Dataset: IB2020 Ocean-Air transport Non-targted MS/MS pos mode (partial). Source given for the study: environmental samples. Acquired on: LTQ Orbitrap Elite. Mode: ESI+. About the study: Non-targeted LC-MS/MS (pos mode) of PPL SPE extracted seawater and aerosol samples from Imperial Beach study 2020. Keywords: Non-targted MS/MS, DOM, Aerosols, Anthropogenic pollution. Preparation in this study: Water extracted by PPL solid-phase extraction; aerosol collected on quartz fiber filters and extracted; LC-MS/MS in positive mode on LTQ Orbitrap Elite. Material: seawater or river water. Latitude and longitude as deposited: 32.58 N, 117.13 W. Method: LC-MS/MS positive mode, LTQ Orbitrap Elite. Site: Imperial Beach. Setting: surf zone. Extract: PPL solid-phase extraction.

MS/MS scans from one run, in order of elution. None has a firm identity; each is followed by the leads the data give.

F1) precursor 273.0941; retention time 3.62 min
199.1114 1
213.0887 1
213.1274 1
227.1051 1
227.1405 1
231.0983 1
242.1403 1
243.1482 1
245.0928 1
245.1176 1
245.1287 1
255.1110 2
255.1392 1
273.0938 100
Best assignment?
The ion is C10H18NaO7+. Another ion of the same compound would help confirm this.

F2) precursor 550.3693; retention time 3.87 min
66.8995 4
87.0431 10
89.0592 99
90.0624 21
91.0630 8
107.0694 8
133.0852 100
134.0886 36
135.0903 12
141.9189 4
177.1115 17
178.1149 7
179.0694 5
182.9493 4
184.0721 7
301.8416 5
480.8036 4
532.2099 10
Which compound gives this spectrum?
Small ions: 133.0852 C6H13O3+, 107.0694 C4H11O3+, 89.0592 C4H9O2+, 87.0431 C4H7O2+. Often a marker: 133.0852 (polyethylene glycol unit), 89.0592 (polyethylene glycol unit); isomers are possible. Formula: undetermined. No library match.

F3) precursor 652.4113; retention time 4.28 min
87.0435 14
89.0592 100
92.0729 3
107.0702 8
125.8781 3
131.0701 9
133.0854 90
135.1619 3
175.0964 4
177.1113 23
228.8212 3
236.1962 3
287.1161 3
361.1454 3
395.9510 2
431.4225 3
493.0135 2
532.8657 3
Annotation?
[M+NH4]+ of C28H58O15, probably HO-PEG14-OH, OCCOCCOCCOCCOCCOCCOCCOCCOCCOCCOCCOCCOCCOCCO. Class: Organooxygen compounds.
Possible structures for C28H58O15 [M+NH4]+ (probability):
HO-PEG14-OH, OCCOCCOCCOCCOCCOCCOCCOCCOCCOCCOCCOCCOCCOCCO, p=0.84
not listed, p=0.16
Peak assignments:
87.0435 = C4H7O2+
89.0592 = C4H9O2+ (*CCOCCO)
107.0702 = C4H11O3+ (*OCCOCCO)
131.0701 = C6H11O3+
133.0854 = C6H13O3+ (*CCOCCOCCO)
175.0964 = C8H15O4+
177.1113 = C8H17O4+ (*CCOCCOCCOCCO)

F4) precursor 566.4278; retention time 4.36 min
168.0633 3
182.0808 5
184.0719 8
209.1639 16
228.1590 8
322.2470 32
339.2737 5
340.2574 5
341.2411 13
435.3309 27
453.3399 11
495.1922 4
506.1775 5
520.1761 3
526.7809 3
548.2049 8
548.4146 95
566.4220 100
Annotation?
C30H56N5O5+; most likely C30H55N5O5 as [M+H]+. No structure assigned.
Possible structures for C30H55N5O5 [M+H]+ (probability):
O=C1CCCCCNC(=O)CCCCCNC(=O)CCCCCNC(=O)CCCCCNC(=O)CCCCCN1, p=0.45
not listed, p=0.55
Peak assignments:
182.0808 = C9H12NO3+
209.1639 = C12H21N2O+
228.1590 = C12H22NO3+
322.2470 = C18H32N3O2+
339.2737 = C18H35N4O2+
340.2574 = C18H34N3O3+
341.2411 = C18H33N2O4+
435.3309 = C24H43N4O3+ (C6H13NO2 lost)
548.4146 = C30H54N5O4+ (H2O lost)
566.4220 = C30H56N5O5+ precursor

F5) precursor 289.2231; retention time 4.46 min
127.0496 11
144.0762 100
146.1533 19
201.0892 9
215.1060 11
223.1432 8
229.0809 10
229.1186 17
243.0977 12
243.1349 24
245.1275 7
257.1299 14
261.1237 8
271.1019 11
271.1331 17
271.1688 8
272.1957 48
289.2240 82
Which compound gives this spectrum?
Neutral losses: NH3 to 272.1957. Ranked ion formulas (unconfirmed): C13H29N4O3+, score 0.72. Top candidate: [M+H]+ of C13H28N4O3. Under C13H29N4O3+: fragments: 272.1957 C13H26N3O3+, 146.1533 C8H20NO+, 144.0762 C5H10N3O2+, 127.0496 C5H7N2O2+. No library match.

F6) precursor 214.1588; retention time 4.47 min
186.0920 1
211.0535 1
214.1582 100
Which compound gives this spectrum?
The ion is C15H20N+. Another ion of the same compound would help confirm this.

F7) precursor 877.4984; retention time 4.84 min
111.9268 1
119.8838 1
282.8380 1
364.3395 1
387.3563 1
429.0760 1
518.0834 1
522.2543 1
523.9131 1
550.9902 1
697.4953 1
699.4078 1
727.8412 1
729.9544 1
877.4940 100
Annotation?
Ion formula probably C38H78NaO20+. Another ion of the same compound would help confirm this.

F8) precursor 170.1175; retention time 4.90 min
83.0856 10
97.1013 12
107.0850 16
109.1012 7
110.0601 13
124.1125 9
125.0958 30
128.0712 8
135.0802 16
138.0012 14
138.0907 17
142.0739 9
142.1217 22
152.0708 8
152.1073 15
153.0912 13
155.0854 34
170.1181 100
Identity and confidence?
Neutral losses: CO to 142.1217, CH4O to 138.0907, H2O + NH3 to 135.0802, CH3NO to 125.0958. Small ions: 142.1217 C8H16NO+, 138.0907 C8H12NO+, 125.0958 C8H13O+, 110.0601 C6H8NO+, 109.1012 C8H13+, 107.0850 C8H11+, 97.1013 C7H13+, 83.0856 C6H11+. Formula: undetermined. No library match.

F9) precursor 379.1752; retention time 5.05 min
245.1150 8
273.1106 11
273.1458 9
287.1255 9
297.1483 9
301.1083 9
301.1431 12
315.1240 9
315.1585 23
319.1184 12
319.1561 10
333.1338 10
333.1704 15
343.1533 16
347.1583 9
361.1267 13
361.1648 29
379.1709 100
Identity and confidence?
Neutral losses: 2 H2O to 343.1533, CH2O2 + H2O to 315.1585. Ranked ion formulas (unconfirmed): C21H23N4O3+, score 0.14. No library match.

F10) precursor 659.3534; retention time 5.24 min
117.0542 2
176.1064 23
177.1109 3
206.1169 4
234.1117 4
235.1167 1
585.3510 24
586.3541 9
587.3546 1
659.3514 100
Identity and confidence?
Neutral losses: C2H2O3 to 585.3510. Small ions: 117.0542 C5H9O3+. Formula: undetermined. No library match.

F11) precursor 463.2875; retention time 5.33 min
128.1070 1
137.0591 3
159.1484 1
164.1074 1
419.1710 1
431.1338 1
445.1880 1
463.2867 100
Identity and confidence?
The ion is C21H44NaO9+. Another ion of the same compound would help confirm this.

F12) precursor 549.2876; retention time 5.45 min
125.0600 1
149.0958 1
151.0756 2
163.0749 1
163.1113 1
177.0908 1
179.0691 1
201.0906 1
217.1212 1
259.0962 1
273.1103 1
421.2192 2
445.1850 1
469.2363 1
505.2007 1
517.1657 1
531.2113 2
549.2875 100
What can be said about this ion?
The ion is C24H46NaO12+. Another ion of the same compound would help confirm this.
Peak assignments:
125.0600 = C7H9O2+
149.0958 = C10H13O+
151.0756 = C9H11O2+
163.0749 = C10H11O2+
163.1113 = C11H15O+
177.0908 = C11H13O2+
179.0691 = C10H11O3+
201.0906 = C13H13O2+
217.1212 = C14H17O2+
259.0962 = C15H15O4+
273.1103 = C16H17O4+
549.2875 = C24H46NaO12+ precursor

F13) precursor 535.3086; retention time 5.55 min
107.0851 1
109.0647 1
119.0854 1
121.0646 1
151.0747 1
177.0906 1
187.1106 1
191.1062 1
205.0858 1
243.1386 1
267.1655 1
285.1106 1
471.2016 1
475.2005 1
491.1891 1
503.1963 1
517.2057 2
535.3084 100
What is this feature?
C24H48NaO11+; most likely C24H48O11 as [M+Na]+. No structure assigned. Another ion of the same compound would help confirm this.
Peak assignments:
107.0851 = C8H11+
109.0647 = C7H9O+
119.0854 = C9H11+
121.0646 = C8H9O+
151.0747 = C9H11O2+
177.0906 = C11H13O2+
187.1106 = C13H15O+
191.1062 = C12H15O2+
205.0858 = C12H13O3+
535.3084 = C24H48NaO11+ precursor

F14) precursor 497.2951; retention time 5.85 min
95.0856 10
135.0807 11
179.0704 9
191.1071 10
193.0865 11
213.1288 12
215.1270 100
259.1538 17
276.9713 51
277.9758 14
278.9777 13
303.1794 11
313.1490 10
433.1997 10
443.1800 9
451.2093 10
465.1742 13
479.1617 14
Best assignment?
Ion formula probably C23H45O11+. This scan alone may not settle the call.
Possible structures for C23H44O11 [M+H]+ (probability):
C#CCOCCOCCOCCOCCOCCOCCOCCOCCOCCOCCO, p=0.14
not listed, p=0.86
Peak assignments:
95.0856 = C7H11+
135.0807 = C9H11O+
179.0704 = C10H11O3+
215.1270 = C11H19O4+
259.1538 = C13H23O5+
303.1794 = C15H27O6+ (C8H18O5 lost)
313.1490 = C12H25O9+ (C11H20O2 lost)

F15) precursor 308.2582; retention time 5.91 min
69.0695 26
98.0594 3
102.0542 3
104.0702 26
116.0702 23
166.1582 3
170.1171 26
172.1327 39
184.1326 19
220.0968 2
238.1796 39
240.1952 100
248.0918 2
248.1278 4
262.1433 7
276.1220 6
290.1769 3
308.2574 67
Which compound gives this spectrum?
Ion formula probably C19H34NO2+.
Peak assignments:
69.0695 = C5H9+
104.0702 = C4H10NO2+
116.0702 = C5H10NO2+ (C14H24 lost)
170.1171 = C9H16NO2+ (C10H18 lost)
172.1327 = C9H18NO2+ (C10H16 lost)
184.1326 = C10H18NO2+ (C9H16 lost)
238.1796 = C14H24NO2+ (C5H10 lost)
240.1952 = C14H26NO2+ (C5H8 lost)
308.2574 = C19H34NO2+ precursor

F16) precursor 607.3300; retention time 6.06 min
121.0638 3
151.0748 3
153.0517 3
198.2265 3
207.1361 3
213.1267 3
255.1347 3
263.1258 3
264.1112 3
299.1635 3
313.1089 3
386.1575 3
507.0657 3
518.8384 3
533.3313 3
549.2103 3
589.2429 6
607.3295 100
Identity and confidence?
The ion is C27H52NaO13+. Another ion of the same compound would help confirm this.

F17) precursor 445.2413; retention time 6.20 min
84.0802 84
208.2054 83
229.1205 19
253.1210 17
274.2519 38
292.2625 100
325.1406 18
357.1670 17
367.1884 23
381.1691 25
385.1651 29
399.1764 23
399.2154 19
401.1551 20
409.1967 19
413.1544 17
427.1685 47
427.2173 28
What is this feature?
Small ions: 84.0802 C5H10N+. Often a marker: 84.0802 (lysine or pipecolate immonium); isomers are possible. Formula: undetermined. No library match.

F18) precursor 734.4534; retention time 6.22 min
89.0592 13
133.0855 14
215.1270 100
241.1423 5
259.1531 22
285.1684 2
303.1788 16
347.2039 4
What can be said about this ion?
C33H68NO16+; most likely C33H64O16 as [M+NH4]+. No structure assigned.
Peak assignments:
89.0592 = C4H9O2+
133.0855 = C6H13O3+
215.1270 = C11H19O4+
241.1423 = C13H21O4+
259.1531 = C13H23O5+
303.1788 = C15H27O6+
347.2039 = C17H31O7+

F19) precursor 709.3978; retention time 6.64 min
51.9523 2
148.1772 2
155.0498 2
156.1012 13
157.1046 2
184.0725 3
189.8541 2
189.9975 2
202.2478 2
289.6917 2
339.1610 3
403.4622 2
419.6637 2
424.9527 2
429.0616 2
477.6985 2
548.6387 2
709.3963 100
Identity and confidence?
The ion is C32H62NaO15+. Another ion of the same compound would help confirm this.

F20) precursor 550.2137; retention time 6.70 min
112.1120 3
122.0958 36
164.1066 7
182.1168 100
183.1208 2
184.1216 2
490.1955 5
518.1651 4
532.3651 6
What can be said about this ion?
Small ions: 164.1066 C10H14NO+, 122.0958 C8H12N+. Formula: undetermined. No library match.

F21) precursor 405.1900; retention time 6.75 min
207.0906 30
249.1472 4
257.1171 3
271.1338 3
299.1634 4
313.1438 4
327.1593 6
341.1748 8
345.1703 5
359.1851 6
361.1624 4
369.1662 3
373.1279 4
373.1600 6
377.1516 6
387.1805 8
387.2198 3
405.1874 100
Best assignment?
The ion is C22H29O7+. This scan alone may not settle the call.

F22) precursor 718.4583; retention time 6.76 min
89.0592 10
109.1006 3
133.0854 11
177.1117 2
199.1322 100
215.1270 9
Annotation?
C33H68NO15+; most likely C33H64O15 as [M+NH4]+. No structure assigned.
Peak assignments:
89.0592 = C4H9O2+
133.0854 = C6H13O3+
199.1322 = C11H19O3+
215.1270 = C11H19O4+

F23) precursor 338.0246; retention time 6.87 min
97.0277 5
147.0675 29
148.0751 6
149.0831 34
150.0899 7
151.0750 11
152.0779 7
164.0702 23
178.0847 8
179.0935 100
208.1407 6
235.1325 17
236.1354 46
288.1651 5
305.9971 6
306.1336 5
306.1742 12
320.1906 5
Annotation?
Small ions: 97.0277 C5H5O2+. Formula: undetermined. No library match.

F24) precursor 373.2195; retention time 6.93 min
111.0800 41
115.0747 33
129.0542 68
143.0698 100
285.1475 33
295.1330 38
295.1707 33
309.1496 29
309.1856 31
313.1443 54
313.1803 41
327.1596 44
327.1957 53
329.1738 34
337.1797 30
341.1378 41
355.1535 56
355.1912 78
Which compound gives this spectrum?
Neutral losses: C6H6 to 295.1707. Small ions: 143.0698 C7H11O3+, 129.0542 C6H9O3+, 115.0747 C6H11O2+, 111.0800 C7H11O+. Formula: undetermined. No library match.

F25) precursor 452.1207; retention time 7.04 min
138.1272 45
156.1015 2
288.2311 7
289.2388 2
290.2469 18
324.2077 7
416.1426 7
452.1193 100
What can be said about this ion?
Neutral losses: HCl to 416.1426. Small ions: 138.1272 C9H16N+. Formula: undetermined. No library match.
